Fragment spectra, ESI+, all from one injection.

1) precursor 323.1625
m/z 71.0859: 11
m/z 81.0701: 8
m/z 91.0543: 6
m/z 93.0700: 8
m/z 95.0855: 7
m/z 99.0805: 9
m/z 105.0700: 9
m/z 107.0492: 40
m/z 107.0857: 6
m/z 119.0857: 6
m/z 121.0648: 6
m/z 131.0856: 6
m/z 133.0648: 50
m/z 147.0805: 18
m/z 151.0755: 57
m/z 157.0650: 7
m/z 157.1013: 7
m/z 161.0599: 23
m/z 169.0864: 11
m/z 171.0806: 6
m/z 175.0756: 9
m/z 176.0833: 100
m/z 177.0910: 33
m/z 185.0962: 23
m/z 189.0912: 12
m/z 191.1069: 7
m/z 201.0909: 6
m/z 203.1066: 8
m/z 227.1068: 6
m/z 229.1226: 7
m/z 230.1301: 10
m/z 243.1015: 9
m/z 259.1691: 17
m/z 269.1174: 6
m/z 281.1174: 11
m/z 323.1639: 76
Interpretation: Low-mass fragments fit 157.1013 C12H13+, 131.0856 C10H11+, 119.0857 C9H11+, 107.0857 C8H11+, 105.0700 C8H9+, 95.0855 C7H11+, 93.0700 C7H9+, 91.0543 C7H7+, 81.0701 C6H9+, 71.0859 C5H11+. Formula candidates: C19H24NaO3+ 0.10. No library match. Retention time: 4.9 min.

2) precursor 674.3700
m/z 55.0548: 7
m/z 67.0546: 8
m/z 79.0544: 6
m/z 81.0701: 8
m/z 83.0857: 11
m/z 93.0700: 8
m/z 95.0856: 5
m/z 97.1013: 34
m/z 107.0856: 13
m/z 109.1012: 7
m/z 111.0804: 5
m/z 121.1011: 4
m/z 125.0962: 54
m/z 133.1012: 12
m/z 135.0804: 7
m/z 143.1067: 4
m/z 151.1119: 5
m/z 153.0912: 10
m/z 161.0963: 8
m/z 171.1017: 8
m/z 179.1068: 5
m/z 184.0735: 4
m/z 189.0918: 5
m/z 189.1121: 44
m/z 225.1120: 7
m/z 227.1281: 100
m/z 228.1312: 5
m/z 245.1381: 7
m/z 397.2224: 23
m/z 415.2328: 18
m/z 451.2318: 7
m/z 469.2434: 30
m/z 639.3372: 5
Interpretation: Low-mass fragments fit 151.1119 C10H15O+, 109.1012 C8H13+, 107.0856 C8H11+, 97.1013 C7H13+, 95.0856 C7H11+, 93.0700 C7H9+, 83.0857 C6H11+, 81.0701 C6H9+, 79.0544 C6H7+, 67.0546 C5H7+, 55.0548 C4H7+. Formula candidates: C40H52NO8+ 0.25; C31H57NNaO13+ 0.09. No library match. Retention time: 4.9 min.

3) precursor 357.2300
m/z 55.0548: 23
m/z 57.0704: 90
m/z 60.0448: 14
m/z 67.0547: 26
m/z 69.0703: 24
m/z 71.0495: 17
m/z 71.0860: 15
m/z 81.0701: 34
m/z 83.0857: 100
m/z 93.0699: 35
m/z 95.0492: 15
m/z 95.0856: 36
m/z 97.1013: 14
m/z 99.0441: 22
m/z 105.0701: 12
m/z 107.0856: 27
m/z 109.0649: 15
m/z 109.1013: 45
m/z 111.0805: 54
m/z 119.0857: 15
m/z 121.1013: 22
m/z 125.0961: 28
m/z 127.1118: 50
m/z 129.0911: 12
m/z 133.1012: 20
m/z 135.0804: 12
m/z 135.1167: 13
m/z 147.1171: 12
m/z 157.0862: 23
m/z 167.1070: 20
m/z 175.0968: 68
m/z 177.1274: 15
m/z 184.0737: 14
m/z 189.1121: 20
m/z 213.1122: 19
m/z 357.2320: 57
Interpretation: Low-mass fragments fit 157.0862 C8H13O3+, 147.1171 C11H15+, 135.1167 C10H15+, 119.0857 C9H11+, 109.1013 C8H13+, 109.0649 C7H9O+, 107.0856 C8H11+, 105.0701 C8H9+, 97.1013 C7H13+, 95.0856 C7H11+, 93.0699 C7H9+, 83.0857 C6H11+, 81.0701 C6H9+, 71.0860 C5H11+, 71.0495 C4H7O+, 69.0703 C5H9+, 67.0547 C5H7+, 60.0448 C2H6NO+, 57.0704 C4H9+, 55.0548 C4H7+. No confident formula. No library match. Retention time: 4.9 min.

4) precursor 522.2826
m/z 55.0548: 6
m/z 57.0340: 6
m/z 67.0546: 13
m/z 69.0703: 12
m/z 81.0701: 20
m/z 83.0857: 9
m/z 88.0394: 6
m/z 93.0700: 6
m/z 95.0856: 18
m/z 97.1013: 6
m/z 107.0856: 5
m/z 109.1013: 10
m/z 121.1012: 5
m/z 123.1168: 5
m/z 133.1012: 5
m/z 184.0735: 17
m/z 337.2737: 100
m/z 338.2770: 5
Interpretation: A weak lead: LPS 18:2, C24H44NO9P, [M+H]+. Retention time: 4.9 min.
Peaks:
  337.2737 C21H37O3+ (loss of C3H8NO6P)
  184.0735 C5H15NO4P+
  123.1168 C9H15+
  109.1013 C8H13+
  107.0856 C8H11+
  97.1013 C7H13+
  95.0856 C7H11+
  93.0700 C7H9+
  88.0394 C3H6NO2+
  83.0857 C6H11+
  81.0701 C6H9+
  69.0703 C5H9+
  67.0546 C5H7+
  57.0340 C3H5O+
  55.0548 C4H7+

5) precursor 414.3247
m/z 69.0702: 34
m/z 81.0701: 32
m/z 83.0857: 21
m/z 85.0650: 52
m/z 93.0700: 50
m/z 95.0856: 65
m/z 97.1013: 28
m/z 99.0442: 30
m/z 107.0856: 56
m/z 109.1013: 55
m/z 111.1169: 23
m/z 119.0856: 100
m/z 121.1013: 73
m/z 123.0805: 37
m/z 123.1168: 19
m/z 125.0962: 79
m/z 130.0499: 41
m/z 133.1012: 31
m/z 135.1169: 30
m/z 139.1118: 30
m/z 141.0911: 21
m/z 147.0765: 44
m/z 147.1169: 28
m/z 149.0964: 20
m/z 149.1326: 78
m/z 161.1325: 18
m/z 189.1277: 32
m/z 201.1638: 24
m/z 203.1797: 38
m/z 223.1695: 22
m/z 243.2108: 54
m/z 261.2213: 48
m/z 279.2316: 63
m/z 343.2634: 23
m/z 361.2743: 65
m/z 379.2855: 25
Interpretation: Low-mass fragments fit 161.1325 C12H17+, 149.1326 C11H17+, 149.0964 C10H13O+, 147.1169 C11H15+, 147.0765 C5H11N2O3+, 135.1169 C10H15+, 130.0499 C5H8NO3+, 123.1168 C9H15+, 119.0856 C9H11+, 111.1169 C8H15+, 109.1013 C8H13+, 107.0856 C8H11+, 99.0442 C5H7O2+, 97.1013 C7H13+, 95.0856 C7H11+, 93.0700 C7H9+, 85.0650 C5H9O+, 83.0857 C6H11+, 81.0701 C6H9+, 69.0702 C5H9+. No confident formula. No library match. Retention time: 4.9 min.

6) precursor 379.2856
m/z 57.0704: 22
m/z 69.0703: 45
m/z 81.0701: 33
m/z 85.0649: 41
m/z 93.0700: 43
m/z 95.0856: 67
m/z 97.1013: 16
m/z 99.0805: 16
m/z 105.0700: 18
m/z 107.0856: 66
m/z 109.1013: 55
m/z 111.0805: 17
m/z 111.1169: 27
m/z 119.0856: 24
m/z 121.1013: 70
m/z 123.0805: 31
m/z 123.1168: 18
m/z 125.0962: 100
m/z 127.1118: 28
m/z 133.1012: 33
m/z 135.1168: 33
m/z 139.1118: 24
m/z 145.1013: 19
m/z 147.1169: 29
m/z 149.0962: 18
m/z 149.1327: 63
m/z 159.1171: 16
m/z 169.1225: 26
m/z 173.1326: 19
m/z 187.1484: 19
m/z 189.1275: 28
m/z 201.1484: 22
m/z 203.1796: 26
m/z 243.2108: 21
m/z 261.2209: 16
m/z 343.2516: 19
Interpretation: Best ion formula, uncertain: C23H39O4+. This scan alone may not settle the call. Retention time: 4.9 min.
Peaks:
  261.2209 C18H29O+ (loss of C5H10O3)
  243.2108 C18H27+ (loss of C5H12O4)
  203.1796 C15H23+ (loss of C8H16O4)
  201.1484 C11H21O3+ (loss of C12H18O)
  189.1275 C13H17O+ (loss of C10H22O3)
  187.1484 C14H19+ (loss of C9H20O4)
  173.1326 C13H17+
  169.1225 C10H17O2+
  159.1171 C12H15+
  149.1327 C11H17+
  149.0962 C10H13O+
  147.1169 C11H15+
  145.1013 C11H13+
  139.1118 C9H15O+
  135.1168 C10H15+
  127.1118 C8H15O+
  123.1168 C9H15+
  119.0856 C9H11+
  111.1169 C8H15+
  111.0805 C7H11O+
  109.1013 C8H13+
  107.0856 C8H11+
  105.0700 C8H9+
  99.0805 C6H11O+
  97.1013 C7H13+
  95.0856 C7H11+
  93.0700 C7H9+
  85.0649 C5H9O+
  81.0701 C6H9+
  69.0703 C5H9+
  57.0704 C4H9+

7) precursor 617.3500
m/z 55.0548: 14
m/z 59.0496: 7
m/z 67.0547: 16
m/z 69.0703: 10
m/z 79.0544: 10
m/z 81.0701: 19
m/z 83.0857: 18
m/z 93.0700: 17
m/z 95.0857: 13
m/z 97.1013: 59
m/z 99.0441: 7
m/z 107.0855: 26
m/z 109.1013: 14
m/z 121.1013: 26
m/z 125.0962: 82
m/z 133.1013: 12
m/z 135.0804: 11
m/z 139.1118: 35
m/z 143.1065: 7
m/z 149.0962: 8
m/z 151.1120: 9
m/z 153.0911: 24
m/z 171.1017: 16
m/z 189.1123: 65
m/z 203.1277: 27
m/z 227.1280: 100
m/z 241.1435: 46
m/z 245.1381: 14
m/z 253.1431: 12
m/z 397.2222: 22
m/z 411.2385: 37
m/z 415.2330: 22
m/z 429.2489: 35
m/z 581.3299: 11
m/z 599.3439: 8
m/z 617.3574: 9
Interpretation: Best ion formula, uncertain: C31H53O12+. Retention time: 4.9 min.
Peaks:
  617.3574 C31H53O12+ (precursor)
  599.3439 C31H51O11+ (loss of H2O)
  581.3299 C31H49O10+ (loss of 2 H2O)
  429.2489 C22H37O8+ (loss of C9H16O4)
  415.2330 C21H35O8+
  411.2385 C22H35O7+
  397.2222 C21H33O7+
  253.1431 C14H21O4+
  245.1381 C12H21O5+
  241.1435 C13H21O4+
  227.1280 C12H19O4+
  203.1277 C10H19O4+
  189.1123 C9H17O4+
  171.1017 C9H15O3+
  153.0911 C9H13O2+
  151.1120 C10H15O+
  149.0962 C10H13O+
  143.1065 C8H15O2+
  139.1118 C9H15O+
  135.0804 C9H11O+
  109.1013 C8H13+
  107.0855 C8H11+
  99.0441 C5H7O2+
  97.1013 C7H13+
  95.0857 C7H11+
  93.0700 C7H9+
  83.0857 C6H11+
  81.0701 C6H9+
  79.0544 C6H7+
  69.0703 C5H9+
  67.0547 C5H7+
  59.0496 C3H7O+
  55.0548 C4H7+

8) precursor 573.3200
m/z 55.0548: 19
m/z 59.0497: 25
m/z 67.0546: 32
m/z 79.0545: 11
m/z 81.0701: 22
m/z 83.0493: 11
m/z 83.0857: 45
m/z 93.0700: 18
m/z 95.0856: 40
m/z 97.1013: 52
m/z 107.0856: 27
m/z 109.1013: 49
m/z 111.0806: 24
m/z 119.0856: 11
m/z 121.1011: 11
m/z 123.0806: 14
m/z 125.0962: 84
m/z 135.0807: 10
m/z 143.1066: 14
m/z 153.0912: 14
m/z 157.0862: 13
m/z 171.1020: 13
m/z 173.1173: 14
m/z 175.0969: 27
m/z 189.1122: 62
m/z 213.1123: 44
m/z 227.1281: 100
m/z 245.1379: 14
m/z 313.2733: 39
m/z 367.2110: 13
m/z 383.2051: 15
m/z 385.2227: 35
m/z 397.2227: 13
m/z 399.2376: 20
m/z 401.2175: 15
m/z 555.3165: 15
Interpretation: Low-mass fragments fit 171.1020 C9H15O3+, 157.0862 C8H13O3+, 135.0807 C9H11O+, 119.0856 C9H11+, 111.0806 C7H11O+, 109.1013 C8H13+, 107.0856 C8H11+, 97.1013 C7H13+, 95.0856 C7H11+, 93.0700 C7H9+, 83.0857 C6H11+, 83.0493 C5H7O+, 81.0701 C6H9+, 79.0545 C6H7+, 67.0546 C5H7+, 59.0497 C3H7O+, 55.0548 C4H7+. Formula candidates: C29H50O9P+ 0.27. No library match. Retention time: 5.0 min.

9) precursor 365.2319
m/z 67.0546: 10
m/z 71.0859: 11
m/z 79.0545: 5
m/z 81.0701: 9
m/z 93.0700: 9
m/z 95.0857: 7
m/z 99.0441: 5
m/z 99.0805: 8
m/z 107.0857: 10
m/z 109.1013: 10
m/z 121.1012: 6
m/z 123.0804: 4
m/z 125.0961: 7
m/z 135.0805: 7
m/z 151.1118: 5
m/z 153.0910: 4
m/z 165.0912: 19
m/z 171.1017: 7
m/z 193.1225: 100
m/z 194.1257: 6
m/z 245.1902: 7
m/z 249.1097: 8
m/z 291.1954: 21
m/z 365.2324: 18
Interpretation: C21H33O5+; most likely C21H32O5 as [M+H]+. No structure assigned. This scan alone may not settle the call. Retention time: 5.0 min.
Possible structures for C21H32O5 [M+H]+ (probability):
  CC(C)=CCC(O)C1(O)C(O)=C(C(=O)CC(C)C)C(=O)C1CC=C(C)C 20%
  CCC(C)C(=O)C1=C(O)C(O)(C(O)CC=C(C)C)C(CC=C(C)C)C1=O 10%
  CC(C)=CCC1=C(O)C(O)(CCC(C)C)C(=O)C(C(=O)CC(C)C)=C1O 3%
  none of these 67%
Peaks:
  365.2324 C21H33O5+ (precursor)
  291.1954 C18H27O3+ (loss of C3H6O2)
  245.1902 C17H25O+ (loss of C4H8O4)
  193.1225 C12H17O2+ (loss of C9H16O3)
  171.1017 C9H15O3+ (loss of C12H18O2)
  165.0912 C10H13O2+
  153.0910 C9H13O2+
  151.1118 C10H15O+
  135.0805 C9H11O+
  109.1013 C8H13+
  107.0857 C8H11+
  99.0805 C6H11O+
  99.0441 C5H7O2+
  95.0857 C7H11+
  93.0700 C7H9+
  81.0701 C6H9+
  79.0545 C6H7+
  71.0859 C5H11+
  67.0546 C5H7+

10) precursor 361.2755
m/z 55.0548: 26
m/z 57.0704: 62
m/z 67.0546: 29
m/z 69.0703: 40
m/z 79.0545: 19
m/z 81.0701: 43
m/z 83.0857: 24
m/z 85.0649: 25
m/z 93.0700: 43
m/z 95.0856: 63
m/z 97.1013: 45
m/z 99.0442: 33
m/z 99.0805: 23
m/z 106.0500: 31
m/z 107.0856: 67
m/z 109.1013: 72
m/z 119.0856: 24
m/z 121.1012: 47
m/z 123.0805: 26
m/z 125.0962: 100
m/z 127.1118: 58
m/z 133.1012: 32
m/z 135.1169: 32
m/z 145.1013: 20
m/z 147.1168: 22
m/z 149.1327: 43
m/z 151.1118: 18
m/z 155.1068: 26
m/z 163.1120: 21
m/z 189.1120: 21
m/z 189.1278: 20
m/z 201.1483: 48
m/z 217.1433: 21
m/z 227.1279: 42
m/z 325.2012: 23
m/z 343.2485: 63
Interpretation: Best ion formula, uncertain: C23H37O3+. This scan alone may not settle the call. Retention time: 5.0 min.
Peaks:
  201.1483 C11H21O3+ (loss of C12H16)
  189.1278 C13H17O+ (loss of C10H20O2)
  163.1120 C11H15O+ (loss of C12H22O2)
  155.1068 C9H15O2+
  151.1118 C10H15O+
  149.1327 C11H17+
  147.1168 C11H15+
  145.1013 C11H13+
  135.1169 C10H15+
  127.1118 C8H15O+
  119.0856 C9H11+
  109.1013 C8H13+
  107.0856 C8H11+
  99.0805 C6H11O+
  99.0442 C5H7O2+
  97.1013 C7H13+
  95.0856 C7H11+
  93.0700 C7H9+
  85.0649 C5H9O+
  83.0857 C6H11+
  81.0701 C6H9+
  79.0545 C6H7+
  69.0703 C5H9+
  67.0546 C5H7+
  57.0704 C4H9+
  55.0548 C4H7+

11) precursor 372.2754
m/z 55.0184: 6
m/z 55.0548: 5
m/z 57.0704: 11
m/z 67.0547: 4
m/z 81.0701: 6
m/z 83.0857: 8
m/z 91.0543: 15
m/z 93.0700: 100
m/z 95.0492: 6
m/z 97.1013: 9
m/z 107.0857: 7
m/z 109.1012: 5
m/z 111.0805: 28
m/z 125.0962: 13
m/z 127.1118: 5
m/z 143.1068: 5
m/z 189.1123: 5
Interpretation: C20H38NO5+; most likely C20H34O5 as [M+NH4]+. No structure assigned. Retention time: 5.0 min.
Peaks:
  189.1123 C9H17O4+ (loss of C11H21NO)
  143.1068 C8H15O2+
  127.1118 C8H15O+
  111.0805 C7H11O+
  109.1012 C8H13+
  107.0857 C8H11+
  97.1013 C7H13+
  95.0492 C6H7O+
  93.0700 C7H9+
  91.0543 C7H7+
  83.0857 C6H11+
  81.0701 C6H9+
  67.0547 C5H7+
  57.0704 C4H9+
  55.0548 C4H7+
  55.0184 C3H3O+

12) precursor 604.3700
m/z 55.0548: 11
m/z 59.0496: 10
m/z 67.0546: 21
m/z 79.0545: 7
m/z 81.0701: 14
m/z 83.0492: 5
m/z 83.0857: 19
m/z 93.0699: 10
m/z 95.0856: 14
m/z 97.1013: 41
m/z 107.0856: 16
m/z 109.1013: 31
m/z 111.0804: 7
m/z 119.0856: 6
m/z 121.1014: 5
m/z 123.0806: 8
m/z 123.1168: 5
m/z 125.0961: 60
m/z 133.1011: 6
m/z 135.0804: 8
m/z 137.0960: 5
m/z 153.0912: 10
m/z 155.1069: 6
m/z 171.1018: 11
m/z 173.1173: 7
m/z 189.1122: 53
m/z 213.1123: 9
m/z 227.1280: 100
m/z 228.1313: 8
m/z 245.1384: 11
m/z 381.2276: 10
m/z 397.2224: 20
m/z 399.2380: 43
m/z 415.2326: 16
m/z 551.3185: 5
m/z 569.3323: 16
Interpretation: Best ion formula, uncertain: C30H54NO11+. Retention time: 5.0 min.
Peaks:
  569.3323 C30H49O10+ (loss of H2O + NH3)
  415.2326 C21H35O8+ (loss of C9H19NO3)
  399.2380 C21H35O7+
  397.2224 C21H33O7+
  381.2276 C21H33O6+
  245.1384 C12H21O5+
  227.1280 C12H19O4+
  213.1123 C11H17O4+
  189.1122 C9H17O4+
  173.1173 C9H17O3+
  171.1018 C9H15O3+
  155.1069 C9H15O2+
  153.0912 C9H13O2+
  137.0960 C9H13O+
  135.0804 C9H11O+
  123.1168 C9H15+
  119.0856 C9H11+
  111.0804 C7H11O+
  109.1013 C8H13+
  107.0856 C8H11+
  97.1013 C7H13+
  95.0856 C7H11+
  93.0699 C7H9+
  83.0857 C6H11+
  83.0492 C5H7O+
  81.0701 C6H9+
  79.0545 C6H7+
  67.0546 C5H7+
  59.0496 C3H7O+
  55.0548 C4H7+

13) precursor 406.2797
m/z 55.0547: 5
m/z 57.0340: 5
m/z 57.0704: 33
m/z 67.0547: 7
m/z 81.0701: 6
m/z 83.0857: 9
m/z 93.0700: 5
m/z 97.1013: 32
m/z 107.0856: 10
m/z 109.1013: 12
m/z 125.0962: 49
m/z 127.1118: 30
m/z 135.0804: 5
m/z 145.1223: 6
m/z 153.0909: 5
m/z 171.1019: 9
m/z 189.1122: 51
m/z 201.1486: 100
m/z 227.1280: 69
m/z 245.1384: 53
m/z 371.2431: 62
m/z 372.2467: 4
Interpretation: Best ion formula, uncertain: C20H40NO7+. Retention time: 5.0 min.
Peaks:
  371.2431 C20H35O6+ (loss of H2O + NH3)
  245.1384 C12H21O5+ (loss of C8H19NO2)
  201.1486 C11H21O3+
  189.1122 C9H17O4+
  171.1019 C9H15O3+
  153.0909 C9H13O2+
  145.1223 C8H17O2+
  135.0804 C9H11O+
  127.1118 C8H15O+
  109.1013 C8H13+
  107.0856 C8H11+
  97.1013 C7H13+
  93.0700 C7H9+
  83.0857 C6H11+
  81.0701 C6H9+
  67.0547 C5H7+
  57.0704 C4H9+
  57.0340 C3H5O+
  55.0547 C4H7+

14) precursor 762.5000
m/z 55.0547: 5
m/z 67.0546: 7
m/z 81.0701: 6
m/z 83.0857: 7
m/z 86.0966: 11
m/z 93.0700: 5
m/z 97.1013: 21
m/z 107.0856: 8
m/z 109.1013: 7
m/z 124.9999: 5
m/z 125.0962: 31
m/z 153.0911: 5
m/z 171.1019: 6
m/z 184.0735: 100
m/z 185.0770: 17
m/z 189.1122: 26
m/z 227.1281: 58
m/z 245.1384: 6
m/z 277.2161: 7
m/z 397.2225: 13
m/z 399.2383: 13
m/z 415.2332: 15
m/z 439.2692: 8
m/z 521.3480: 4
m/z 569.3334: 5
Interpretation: Low-mass fragments fit 171.1019 C9H15O3+, 109.1013 C8H13+, 107.0856 C8H11+, 97.1013 C7H13+, 86.0966 C5H12N+, 83.0857 C6H11+, 81.0701 C6H9+, 67.0546 C5H7+. No confident formula. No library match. Retention time: 5.0 min.

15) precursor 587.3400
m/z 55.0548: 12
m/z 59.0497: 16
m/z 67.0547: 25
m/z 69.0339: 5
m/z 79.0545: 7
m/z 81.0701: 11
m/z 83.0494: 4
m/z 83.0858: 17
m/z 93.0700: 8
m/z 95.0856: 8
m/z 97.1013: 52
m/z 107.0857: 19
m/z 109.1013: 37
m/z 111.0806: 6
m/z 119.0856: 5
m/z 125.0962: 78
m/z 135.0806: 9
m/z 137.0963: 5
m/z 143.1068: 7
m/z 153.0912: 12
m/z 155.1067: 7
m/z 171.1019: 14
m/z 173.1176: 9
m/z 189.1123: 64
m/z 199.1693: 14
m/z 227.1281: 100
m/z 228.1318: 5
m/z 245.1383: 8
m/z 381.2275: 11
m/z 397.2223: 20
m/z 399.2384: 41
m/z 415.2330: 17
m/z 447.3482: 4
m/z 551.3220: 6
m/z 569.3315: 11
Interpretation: Best ion formula, uncertain: C30H51O11+. Retention time: 5.0 min.
Peaks:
  569.3315 C30H49O10+ (loss of H2O)
  551.3220 C30H47O9+ (loss of 2 H2O)
  447.3482 C28H47O4+ (loss of C2H4O7)
  415.2330 C21H35O8+ (loss of C9H16O3)
  399.2384 C21H35O7+ (loss of C9H16O4)
  397.2223 C21H33O7+ (loss of C9H18O4)
  381.2275 C21H33O6+
  245.1383 C12H21O5+
  227.1281 C12H19O4+
  199.1693 C12H23O2+
  189.1123 C9H17O4+
  173.1176 C9H17O3+
  171.1019 C9H15O3+
  155.1067 C9H15O2+
  153.0912 C9H13O2+
  143.1068 C8H15O2+
  137.0963 C9H13O+
  135.0806 C9H11O+
  119.0856 C9H11+
  111.0806 C7H11O+
  109.1013 C8H13+
  107.0857 C8H11+
  97.1013 C7H13+
  95.0856 C7H11+
  93.0700 C7H9+
  83.0858 C6H11+
  83.0494 C5H7O+
  81.0701 C6H9+
  79.0545 C6H7+
  69.0339 C4H5O+
  67.0547 C5H7+
  59.0497 C3H7O+
  55.0548 C4H7+

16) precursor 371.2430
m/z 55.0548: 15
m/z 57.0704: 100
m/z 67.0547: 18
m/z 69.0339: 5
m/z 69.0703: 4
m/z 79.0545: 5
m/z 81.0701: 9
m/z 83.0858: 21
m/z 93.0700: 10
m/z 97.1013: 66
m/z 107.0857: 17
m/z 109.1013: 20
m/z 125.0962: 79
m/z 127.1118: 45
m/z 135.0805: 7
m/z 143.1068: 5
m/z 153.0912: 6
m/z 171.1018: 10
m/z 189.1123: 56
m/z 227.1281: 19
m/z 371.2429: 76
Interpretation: Best ion formula, uncertain: C20H35O6+. Retention time: 5.0 min.
Peaks:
  371.2429 C20H35O6+ (precursor)
  227.1281 C12H19O4+ (loss of C8H16O2)
  189.1123 C9H17O4+ (loss of C11H18O2)
  171.1018 C9H15O3+
  153.0912 C9H13O2+
  143.1068 C8H15O2+
  135.0805 C9H11O+
  127.1118 C8H15O+
  109.1013 C8H13+
  107.0857 C8H11+
  97.1013 C7H13+
  93.0700 C7H9+
  83.0858 C6H11+
  81.0701 C6H9+
  79.0545 C6H7+
  69.0703 C5H9+
  69.0339 C4H5O+
  67.0547 C5H7+
  57.0704 C4H9+
  55.0548 C4H7+

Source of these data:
Source: Homo sapiens
Mass spectrometer: Q Exactive
Preparation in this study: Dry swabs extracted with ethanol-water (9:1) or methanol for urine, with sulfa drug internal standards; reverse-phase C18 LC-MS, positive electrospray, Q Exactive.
Clinical group: healthy
Material: vagina
Method: C18 positive ESI, Q Exactive
Extract: ethanol-water (9:1)
Dataset: Amerindians UrbanizationGradient
